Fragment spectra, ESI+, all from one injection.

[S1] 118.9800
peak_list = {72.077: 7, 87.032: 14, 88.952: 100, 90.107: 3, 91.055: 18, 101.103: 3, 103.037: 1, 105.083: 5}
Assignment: Reads as inorganic or metal-containing ion. This scan alone may not settle the call. Eluted at 610 s.

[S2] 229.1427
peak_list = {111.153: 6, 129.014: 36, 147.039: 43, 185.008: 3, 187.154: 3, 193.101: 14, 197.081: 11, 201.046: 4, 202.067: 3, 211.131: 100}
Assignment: Composition C12H21O4+; not identified further. This scan alone may not settle the call. Some main peaks are unassigned, so the spectrum may be mixed. Eluted at 610 s.

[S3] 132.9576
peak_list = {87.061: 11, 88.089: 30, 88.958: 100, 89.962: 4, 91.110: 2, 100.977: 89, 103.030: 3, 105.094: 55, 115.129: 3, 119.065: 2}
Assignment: Reads as inorganic or metal-containing ion. Eluted at 610 s.

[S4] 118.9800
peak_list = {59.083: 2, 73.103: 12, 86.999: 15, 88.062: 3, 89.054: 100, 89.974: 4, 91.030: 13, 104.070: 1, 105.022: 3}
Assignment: Reads as inorganic or metal-containing ion. This scan alone may not settle the call. Eluted at 611 s.

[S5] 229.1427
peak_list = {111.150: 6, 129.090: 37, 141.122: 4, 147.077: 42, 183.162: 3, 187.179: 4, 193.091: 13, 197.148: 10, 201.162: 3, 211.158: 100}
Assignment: Tentative composition C12H21O4+. This scan alone may not settle the call. Some main peaks are unassigned, so the spectrum may be mixed. Eluted at 611 s.

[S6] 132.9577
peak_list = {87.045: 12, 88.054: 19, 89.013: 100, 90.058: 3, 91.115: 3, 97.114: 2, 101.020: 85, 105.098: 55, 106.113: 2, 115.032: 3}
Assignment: Reads as inorganic or metal-containing ion. This scan alone may not settle the call. Eluted at 611 s.

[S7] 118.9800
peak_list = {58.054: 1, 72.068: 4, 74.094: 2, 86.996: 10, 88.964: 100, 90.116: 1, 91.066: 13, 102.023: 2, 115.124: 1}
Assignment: Reads as inorganic or metal-containing ion. Eluted at 612 s.

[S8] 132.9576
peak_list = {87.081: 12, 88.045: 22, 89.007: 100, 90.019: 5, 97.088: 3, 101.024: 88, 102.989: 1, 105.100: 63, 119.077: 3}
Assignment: Reads as inorganic or metal-containing ion. This scan alone may not settle the call. Eluted at 612 s.

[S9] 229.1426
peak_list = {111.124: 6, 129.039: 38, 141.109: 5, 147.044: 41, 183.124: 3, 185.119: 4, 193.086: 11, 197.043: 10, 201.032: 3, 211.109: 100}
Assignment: Tentative composition C12H21O4+. This scan alone may not settle the call. Some main peaks are unassigned, so the spectrum may be mixed. Eluted at 612 s.

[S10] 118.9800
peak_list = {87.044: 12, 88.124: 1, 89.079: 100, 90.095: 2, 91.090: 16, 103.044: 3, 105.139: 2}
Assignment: Reads as inorganic or metal-containing ion. This scan alone may not settle the call. Eluted at 613 s.

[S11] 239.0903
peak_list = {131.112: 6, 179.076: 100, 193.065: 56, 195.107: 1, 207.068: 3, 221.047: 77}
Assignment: Tentative composition C12H15O5+. This scan alone may not settle the call. Some main peaks are unassigned, so the spectrum may be mixed. Eluted at 613 s.

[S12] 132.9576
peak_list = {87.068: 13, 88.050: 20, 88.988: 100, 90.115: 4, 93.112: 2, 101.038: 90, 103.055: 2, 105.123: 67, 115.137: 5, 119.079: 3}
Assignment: Reads as inorganic or metal-containing ion. This scan alone may not settle the call. Eluted at 613 s.

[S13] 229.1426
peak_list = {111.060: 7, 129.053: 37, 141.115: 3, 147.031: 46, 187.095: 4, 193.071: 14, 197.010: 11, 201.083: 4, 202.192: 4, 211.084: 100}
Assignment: Tentative composition C12H21O4+. This scan alone may not settle the call. Some main peaks are unassigned, so the spectrum may be mixed. Eluted at 613 s.

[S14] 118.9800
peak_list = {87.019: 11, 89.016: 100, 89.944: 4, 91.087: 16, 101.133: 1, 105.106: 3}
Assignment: Reads as inorganic or metal-containing ion. This scan alone may not settle the call. Eluted at 614 s.

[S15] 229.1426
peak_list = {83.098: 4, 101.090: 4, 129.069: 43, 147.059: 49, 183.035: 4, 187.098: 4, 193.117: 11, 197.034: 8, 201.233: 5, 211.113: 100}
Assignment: Composition C12H21O4+; not identified further. This scan alone may not settle the call. Some main peaks are unassigned, so the spectrum may be mixed. Eluted at 614 s.

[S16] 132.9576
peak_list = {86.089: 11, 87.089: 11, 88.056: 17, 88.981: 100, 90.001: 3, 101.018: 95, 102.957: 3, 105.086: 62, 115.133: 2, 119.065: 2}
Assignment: Reads as inorganic or metal-containing ion. This scan alone may not settle the call. Eluted at 614 s.

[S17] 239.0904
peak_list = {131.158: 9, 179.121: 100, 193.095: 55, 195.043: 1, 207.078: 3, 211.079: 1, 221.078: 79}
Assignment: Tentative composition C12H15O5+. This scan alone may not settle the call. Some main peaks are unassigned, so the spectrum may be mixed. Eluted at 614 s.

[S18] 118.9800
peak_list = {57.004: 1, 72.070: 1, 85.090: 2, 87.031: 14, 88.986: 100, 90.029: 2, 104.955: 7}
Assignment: Reads as inorganic or metal-containing ion. This scan alone may not settle the call. Eluted at 615 s.

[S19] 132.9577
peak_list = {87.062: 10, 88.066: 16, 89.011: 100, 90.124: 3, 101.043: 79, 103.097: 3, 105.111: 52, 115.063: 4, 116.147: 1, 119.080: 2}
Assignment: Reads as inorganic or metal-containing ion. This scan alone may not settle the call. Eluted at 615 s.

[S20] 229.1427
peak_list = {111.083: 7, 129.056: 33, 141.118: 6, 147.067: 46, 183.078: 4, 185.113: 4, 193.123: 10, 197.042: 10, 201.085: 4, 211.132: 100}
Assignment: Tentative composition C12H21O4+. This scan alone may not settle the call. Eluted at 615 s.
Assigned peaks: 193.123: C12H17O2+ (2 H2O lost) | 211.132: C12H19O3+ (H2O lost)

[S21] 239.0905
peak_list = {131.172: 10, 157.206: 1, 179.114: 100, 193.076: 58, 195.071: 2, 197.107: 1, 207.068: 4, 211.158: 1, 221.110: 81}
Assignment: Tentative composition C12H15O5+. This scan alone may not settle the call. Some main peaks are unassigned, so the spectrum may be mixed. Eluted at 615 s.

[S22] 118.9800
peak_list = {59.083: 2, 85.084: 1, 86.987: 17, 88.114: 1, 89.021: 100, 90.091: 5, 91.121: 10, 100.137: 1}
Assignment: Reads as inorganic or metal-containing ion. This scan alone may not settle the call. Eluted at 616 s.

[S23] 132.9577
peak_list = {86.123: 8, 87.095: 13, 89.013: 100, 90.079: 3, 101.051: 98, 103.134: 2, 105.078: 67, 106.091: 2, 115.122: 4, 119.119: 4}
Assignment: Reads as inorganic or metal-containing ion. This scan alone may not settle the call. Eluted at 616 s.

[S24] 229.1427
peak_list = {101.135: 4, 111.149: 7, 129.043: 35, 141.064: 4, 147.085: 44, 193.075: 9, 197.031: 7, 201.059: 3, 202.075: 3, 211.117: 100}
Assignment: Tentative composition C12H21O4+. This scan alone may not settle the call. Some main peaks are unassigned, so the spectrum may be mixed. Eluted at 616 s.

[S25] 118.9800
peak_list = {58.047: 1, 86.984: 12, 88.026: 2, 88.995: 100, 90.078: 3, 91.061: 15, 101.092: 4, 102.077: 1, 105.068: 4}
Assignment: Reads as inorganic or metal-containing ion. This scan alone may not settle the call. Eluted at 617 s.

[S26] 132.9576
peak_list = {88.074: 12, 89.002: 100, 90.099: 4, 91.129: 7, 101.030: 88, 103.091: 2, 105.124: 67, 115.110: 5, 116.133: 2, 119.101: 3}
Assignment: Reads as inorganic or metal-containing ion. This scan alone may not settle the call. Eluted at 617 s.

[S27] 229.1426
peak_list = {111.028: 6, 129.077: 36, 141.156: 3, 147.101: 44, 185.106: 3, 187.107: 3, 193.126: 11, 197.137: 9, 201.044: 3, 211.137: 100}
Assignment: Tentative composition C12H21O4+. This scan alone may not settle the call. Some main peaks are unassigned, so the spectrum may be mixed. Eluted at 617 s.

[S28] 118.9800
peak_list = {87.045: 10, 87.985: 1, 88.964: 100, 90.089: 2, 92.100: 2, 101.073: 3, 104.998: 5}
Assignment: Reads as inorganic or metal-containing ion. This scan alone may not settle the call. Eluted at 618 s.

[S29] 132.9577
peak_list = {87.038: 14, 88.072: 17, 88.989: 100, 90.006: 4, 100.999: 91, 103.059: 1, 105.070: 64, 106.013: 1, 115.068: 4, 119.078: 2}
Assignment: Reads as inorganic or metal-containing ion. This scan alone may not settle the call. Eluted at 618 s.

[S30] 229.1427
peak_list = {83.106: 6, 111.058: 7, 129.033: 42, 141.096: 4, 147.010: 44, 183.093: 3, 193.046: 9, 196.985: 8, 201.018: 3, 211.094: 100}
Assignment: Tentative composition C12H21O4+. This scan alone may not settle the call. Some main peaks are unassigned, so the spectrum may be mixed. Eluted at 618 s.

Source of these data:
Source: Homo sapiens
Acquired on: LTQ Orbitrap Velos (Thermo Scientific)
Material: maternal plasma
Dataset: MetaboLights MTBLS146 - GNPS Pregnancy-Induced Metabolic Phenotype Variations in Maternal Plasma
